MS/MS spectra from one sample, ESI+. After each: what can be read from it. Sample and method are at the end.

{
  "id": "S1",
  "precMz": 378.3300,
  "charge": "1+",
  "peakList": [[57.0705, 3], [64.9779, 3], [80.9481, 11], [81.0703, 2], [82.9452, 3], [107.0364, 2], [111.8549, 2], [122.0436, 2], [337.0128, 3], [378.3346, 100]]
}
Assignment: Best ion formula, uncertain: C21H45O5+. What was isolated is the M+1 isotope of that ion. Retention 5.3 min.

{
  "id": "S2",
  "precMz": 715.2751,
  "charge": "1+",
  "peakList": [[131.0486, 5, "C9H7O+"], [137.0598, 100, "C8H9O2+"], [138.0631, 4], [151.0757, 3], [163.0753, 3], [175.0754, 27, "C11H11O2+"], [187.0750, 16, "C12H11O2+"], [189.0911, 7, "C12H13O2+"], [205.0871, 2], [239.0698, 3], [241.0857, 6, "C15H13O3+"], [269.0814, 3], [271.0973, 14, "C16H15O4+"], [309.1110, 7, "C19H17O4+"], [321.1125, 3], [491.1704, 10, "C28H27O8+"], [624.9300, 2], [626.2116, 3], [627.2230, 3]]
}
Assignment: Ion C40H43O12+, likely [M+H]+ of C40H42O12; structure open. Retention 3.4 min.
Possible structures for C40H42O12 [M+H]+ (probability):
- COc1cc(C2OCC3C(c4cc(OC)c(O)c(-c5cc(C6OCC7C(c8ccc(O)c(OC)c8)OCC67)cc(OC)c5O)c4)OCC23)ccc1O, p=0.10
- COc1cc(CC2COC(=O)C2Cc2cc(OC)c(O)c(-c3cc(CC4COC(=O)C4Cc4ccc(O)c(OC)c4)cc(OC)c3O)c2)ccc1O (in silico), p=0.03
- something else, p=0.87

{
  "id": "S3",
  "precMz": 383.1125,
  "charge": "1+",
  "peakList": [[73.0285, 11, "C3H5O2+"], [89.0598, 3, "C4H9O2+"], [137.0598, 3, "C8H9O2+"], [219.0810, 3, "C16H11O+ (loss of C5H8O6)"], [246.0665, 3], [247.0755, 10, "C17H11O2+ (loss of C4H8O5)"], [261.0912, 9, "C18H13O2+ (loss of C3H6O5)"], [275.0690, 4, "C18H11O3+ (loss of C3H8O4)"], [277.0847, 6, "C18H13O3+ (loss of C3H6O4)"], [278.0950, 2], [279.1000, 7, "C18H15O3+ (loss of C3H4O4)"], [291.0662, 3, "C18H11O4+ (loss of C3H8O3)"], [301.0497, 2], [305.0804, 11, "C19H13O4+ (loss of C2H6O3)"], [307.0957, 27, "C19H15O4+ (loss of C2H4O3)"], [308.0671, 2], [308.0979, 3], [319.0606, 17, "C19H11O5+ (loss of C2H8O2)"], [323.0907, 19, "C19H15O5+ (loss of C2H4O2)"], [339.1214, 13, "C20H19O5+ (loss of CO2)"], [351.0862, 42, "C20H15O6+ (loss of CH4O)"], [383.1127, 100, "C21H19O7+ precursor"]]
}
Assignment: Ion C21H19O7+, likely [M+H]+ of C21H18O7; structure open. Retention 2.9 min.

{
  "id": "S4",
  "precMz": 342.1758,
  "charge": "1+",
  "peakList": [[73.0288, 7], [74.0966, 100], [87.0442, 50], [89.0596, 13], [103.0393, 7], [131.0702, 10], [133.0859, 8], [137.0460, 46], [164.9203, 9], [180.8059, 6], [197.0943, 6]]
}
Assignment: By mass alone: 103.0393 C4H7O3+, 89.0596 C4H9O2+, 87.0442 C4H7O2+, 74.0966 C4H12N+, 73.0288 C3H5O2+. Retention 0.4 min.

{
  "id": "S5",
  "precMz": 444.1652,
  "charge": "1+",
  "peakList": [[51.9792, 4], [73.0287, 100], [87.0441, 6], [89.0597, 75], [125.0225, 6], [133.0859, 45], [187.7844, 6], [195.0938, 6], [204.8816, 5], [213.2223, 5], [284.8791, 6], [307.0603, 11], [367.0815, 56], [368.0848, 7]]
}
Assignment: Formula candidates: C23H26NO8+ 0.81. Assuming C23H26NO8+: fragments: 367.0815 C20H15O7+, 133.0859 C6H13O3+, 125.0225 C6H5O3+, 89.0597 C4H9O2+, 87.0441 C4H7O2+, 73.0287 C3H5O2+. Retention 2.8 min.

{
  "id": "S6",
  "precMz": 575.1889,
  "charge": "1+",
  "peakList": [[73.0288, 2], [100.0993, 2], [116.8862, 2], [133.0861, 2, "C6H13O3+"], [137.0597, 4, "C8H9O2+"], [172.8674, 2], [395.1097, 46, "C20H20NaO7+ (loss of C10H12O3)"], [396.1158, 3], [575.1892, 100, "C30H32NaO10+ precursor"]]
}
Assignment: Best ion formula, uncertain: C30H32NaO10+. Retention 3.2 min.

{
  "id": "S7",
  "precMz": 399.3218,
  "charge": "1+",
  "peakList": [[70.0655, 26, "C4H8N+"], [71.0858, 6, "C5H11+"], [73.0287, 97, "C3H5O2+"], [80.9481, 10], [85.1018, 4], [89.0598, 69], [101.0594, 5, "C5H9O2+"], [111.0442, 4], [115.0867, 100, "C5H11N2O+"], [116.0707, 12, "C5H10NO2+"], [129.0546, 11, "C6H9O3+"], [133.0862, 35], [147.0654, 5, "C6H11O4+"], [177.1125, 6], [274.0007, 2], [363.2986, 5, "C22H39N2O2+ (loss of 2 H2O)"], [381.3116, 6, "C22H41N2O3+ (loss of H2O)"], [384.8018, 3], [388.8271, 3], [399.3196, 12, "C22H43N2O4+ precursor"]]
}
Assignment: Best ion formula, uncertain: C22H43N2O4+. Retention 3.7 min.

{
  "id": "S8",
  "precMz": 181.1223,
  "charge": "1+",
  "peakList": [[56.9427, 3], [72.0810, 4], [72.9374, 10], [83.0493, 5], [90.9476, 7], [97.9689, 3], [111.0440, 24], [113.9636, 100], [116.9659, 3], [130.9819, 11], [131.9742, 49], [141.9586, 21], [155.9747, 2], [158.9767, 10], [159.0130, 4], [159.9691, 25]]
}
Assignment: Best ion formula, uncertain: C11H17O2+. May be an in-source fragment. Some main peaks are unassigned, so the spectrum may be mixed. Retention 0.5 min.

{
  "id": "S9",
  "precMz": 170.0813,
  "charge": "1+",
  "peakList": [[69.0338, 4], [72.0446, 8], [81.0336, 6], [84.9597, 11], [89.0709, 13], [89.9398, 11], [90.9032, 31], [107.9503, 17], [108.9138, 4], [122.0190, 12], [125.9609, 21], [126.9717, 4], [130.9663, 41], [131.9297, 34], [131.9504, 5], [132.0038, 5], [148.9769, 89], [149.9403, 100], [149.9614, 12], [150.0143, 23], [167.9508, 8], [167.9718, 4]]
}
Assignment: Reads as inorganic or metal-containing ion. Retention 8.9 min.

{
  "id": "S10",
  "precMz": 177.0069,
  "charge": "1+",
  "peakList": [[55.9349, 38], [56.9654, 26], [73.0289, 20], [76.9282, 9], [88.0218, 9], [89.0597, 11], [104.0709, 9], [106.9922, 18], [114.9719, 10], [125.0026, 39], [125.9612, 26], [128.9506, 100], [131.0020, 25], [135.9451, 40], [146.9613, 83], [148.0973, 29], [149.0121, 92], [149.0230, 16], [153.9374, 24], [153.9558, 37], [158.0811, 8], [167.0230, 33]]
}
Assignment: Probably not a sample metabolite as such: iron adduct ion, FeC2H9N4O2+. Retention 1.8 min.

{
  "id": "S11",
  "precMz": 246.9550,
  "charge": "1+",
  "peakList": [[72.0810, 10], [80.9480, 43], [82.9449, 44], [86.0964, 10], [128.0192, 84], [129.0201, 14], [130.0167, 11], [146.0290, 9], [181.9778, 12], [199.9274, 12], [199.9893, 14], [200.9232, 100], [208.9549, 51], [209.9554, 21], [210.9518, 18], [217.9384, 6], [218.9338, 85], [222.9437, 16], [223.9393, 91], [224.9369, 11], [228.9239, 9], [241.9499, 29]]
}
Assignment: Reads as inorganic or metal-containing ion. Retention 0.3 min.

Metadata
Source given for the study: environmental samples
Acquired on: Q Exactive
Study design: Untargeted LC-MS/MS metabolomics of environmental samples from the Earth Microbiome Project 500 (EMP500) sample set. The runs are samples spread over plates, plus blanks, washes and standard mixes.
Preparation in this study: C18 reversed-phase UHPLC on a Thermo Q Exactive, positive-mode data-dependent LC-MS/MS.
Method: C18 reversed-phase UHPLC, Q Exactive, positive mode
Data set: EMP 500 Metabolomics
Keywords: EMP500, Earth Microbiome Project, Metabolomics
